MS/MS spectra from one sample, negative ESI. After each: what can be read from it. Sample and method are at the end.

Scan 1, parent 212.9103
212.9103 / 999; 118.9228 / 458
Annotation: Likely inorganic or metal-containing ion. (p = 0.80). It comes off at 40.7 min. Energy setting: 21.5.

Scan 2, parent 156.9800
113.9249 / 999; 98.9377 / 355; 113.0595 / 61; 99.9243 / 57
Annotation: Likely inorganic or metal-containing ion. (p = 0.80). It comes off at 40.7 min. Energy setting: 21.5.

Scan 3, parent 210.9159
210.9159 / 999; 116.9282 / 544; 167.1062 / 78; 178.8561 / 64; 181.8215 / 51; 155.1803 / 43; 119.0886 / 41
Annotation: Likely inorganic or metal-containing ion. A better scan would help confirm this. (p = 0.78). It comes off at 40.7 min. Energy setting: 21.5.

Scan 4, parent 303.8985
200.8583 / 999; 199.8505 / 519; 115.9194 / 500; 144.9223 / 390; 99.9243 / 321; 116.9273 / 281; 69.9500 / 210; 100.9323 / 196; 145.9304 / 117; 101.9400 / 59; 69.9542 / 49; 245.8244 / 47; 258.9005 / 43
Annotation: Likely inorganic or metal-containing ion. (p = 0.80). It comes off at 40.7 min. Energy setting: 21.5.

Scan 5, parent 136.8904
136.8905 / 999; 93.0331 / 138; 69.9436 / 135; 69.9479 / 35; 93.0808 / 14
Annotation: Likely inorganic or metal-containing ion. (p = 0.80). It comes off at 40.7 min. Energy setting: 21.5.

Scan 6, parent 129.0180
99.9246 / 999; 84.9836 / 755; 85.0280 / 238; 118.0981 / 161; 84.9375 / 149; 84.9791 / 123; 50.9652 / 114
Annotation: Likely inorganic or metal-containing ion. (p = 0.65) The spectrum may be mixed. It comes off at 40.7 min. Energy setting: 21.5.

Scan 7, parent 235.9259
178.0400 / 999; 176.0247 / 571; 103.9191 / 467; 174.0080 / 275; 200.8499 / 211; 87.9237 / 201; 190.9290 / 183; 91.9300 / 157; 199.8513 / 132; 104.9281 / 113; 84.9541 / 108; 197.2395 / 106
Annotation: Likely inorganic or metal-containing ion. A better scan would help confirm this. (p = 0.78). It comes off at 40.7 min. Energy setting: 21.5.

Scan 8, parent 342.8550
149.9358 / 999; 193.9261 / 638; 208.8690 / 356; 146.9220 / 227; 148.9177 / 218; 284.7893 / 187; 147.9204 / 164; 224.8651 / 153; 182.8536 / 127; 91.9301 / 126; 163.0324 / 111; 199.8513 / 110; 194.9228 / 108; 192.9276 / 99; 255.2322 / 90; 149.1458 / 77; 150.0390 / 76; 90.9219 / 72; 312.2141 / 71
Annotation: Likely inorganic or metal-containing ion. (p = 0.80). It comes off at 40.8 min. Energy setting: 21.5.

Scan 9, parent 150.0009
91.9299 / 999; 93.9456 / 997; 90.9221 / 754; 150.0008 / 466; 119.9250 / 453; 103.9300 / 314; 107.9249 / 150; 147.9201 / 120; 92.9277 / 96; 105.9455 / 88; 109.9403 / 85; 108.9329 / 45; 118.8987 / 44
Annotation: Likely inorganic or metal-containing ion. (p = 0.80) The spectrum may be mixed. It comes off at 40.8 min. Energy setting: 21.5.

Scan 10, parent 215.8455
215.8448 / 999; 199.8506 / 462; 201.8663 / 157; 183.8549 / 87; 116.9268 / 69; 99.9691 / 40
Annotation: Likely inorganic or metal-containing ion. (p = 0.80). It comes off at 40.8 min. Energy setting: 21.5.

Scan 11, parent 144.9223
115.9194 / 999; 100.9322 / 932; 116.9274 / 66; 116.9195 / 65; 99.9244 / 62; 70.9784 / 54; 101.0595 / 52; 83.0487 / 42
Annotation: Likely inorganic or metal-containing ion. (p = 0.80). It comes off at 40.8 min. Energy setting: 21.5.

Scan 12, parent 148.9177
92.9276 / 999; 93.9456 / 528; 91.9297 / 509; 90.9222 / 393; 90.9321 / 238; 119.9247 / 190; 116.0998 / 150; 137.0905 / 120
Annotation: Likely inorganic or metal-containing ion. (p = 0.80). It comes off at 40.8 min. Energy setting: 21.5.

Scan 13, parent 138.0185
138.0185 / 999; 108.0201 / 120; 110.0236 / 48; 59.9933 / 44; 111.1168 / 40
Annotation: Likely inorganic or metal-containing ion. A better scan would help confirm this. (p = 0.78). It comes off at 40.8 min. Energy setting: 21.5.

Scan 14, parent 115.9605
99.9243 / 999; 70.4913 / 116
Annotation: Likely inorganic or metal-containing ion. A better scan would help confirm this. (p = 0.78) The spectrum may be mixed. It comes off at 40.8 min. Energy setting: 21.5.

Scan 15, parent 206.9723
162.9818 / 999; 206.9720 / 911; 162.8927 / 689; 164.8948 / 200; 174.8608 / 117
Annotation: Likely inorganic or metal-containing ion. (p = 0.80). It comes off at 40.8 min. Energy setting: 21.5.

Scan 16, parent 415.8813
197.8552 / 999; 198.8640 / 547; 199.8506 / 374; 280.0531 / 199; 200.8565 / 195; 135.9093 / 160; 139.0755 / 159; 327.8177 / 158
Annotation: Likely inorganic or metal-containing ion. (p = 0.80). It comes off at 40.8 min. Energy setting: 21.5.

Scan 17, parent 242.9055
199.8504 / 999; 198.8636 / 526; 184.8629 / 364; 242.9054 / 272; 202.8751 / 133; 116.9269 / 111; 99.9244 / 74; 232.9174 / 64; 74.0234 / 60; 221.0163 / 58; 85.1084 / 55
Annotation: Likely inorganic or metal-containing ion. (p = 0.80). It comes off at 40.8 min. Energy setting: 21.5.

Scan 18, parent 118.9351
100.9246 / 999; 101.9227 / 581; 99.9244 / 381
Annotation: Likely inorganic or metal-containing ion. A better scan would help confirm this. (p = 0.78) The spectrum may be mixed. It comes off at 40.8 min. Energy setting: 21.5.

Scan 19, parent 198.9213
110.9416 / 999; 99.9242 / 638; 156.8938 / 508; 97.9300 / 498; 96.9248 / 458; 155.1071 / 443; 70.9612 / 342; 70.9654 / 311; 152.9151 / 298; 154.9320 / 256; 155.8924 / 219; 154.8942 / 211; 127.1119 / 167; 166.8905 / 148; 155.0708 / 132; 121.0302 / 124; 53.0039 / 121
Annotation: Likely inorganic or metal-containing ion. (p = 0.80) The spectrum may be mixed. It comes off at 40.8 min. Energy setting: 21.5.

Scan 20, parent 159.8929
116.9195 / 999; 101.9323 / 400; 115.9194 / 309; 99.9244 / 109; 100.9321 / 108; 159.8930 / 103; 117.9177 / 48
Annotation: Likely inorganic or metal-containing ion. (p = 0.80) The spectrum may be mixed. It comes off at 40.8 min. Energy setting: 21.5.

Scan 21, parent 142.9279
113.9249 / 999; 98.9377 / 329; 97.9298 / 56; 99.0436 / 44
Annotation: Likely inorganic or metal-containing ion. A better scan would help confirm this. (p = 0.78). It comes off at 40.8 min. Energy setting: 21.5.

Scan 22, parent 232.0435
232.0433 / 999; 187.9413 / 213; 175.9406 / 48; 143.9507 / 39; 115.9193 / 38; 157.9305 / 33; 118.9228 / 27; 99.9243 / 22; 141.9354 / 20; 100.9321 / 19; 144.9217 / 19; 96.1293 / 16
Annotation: Likely inorganic or metal-containing ion. (p = 0.80). It comes off at 40.8 min. Energy setting: 21.5.

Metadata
Source: Solanum lycopersicum
MS platform: Thermo Q Exactive Plus Orbitrap
Study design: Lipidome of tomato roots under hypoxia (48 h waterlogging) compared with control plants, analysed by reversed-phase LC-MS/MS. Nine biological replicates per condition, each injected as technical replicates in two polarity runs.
Strain: Moneymaker
Treatment: control (no waterlogging)
Material: roots
Extract: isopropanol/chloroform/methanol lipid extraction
Method: C30 reversed phase, negative mode
Title: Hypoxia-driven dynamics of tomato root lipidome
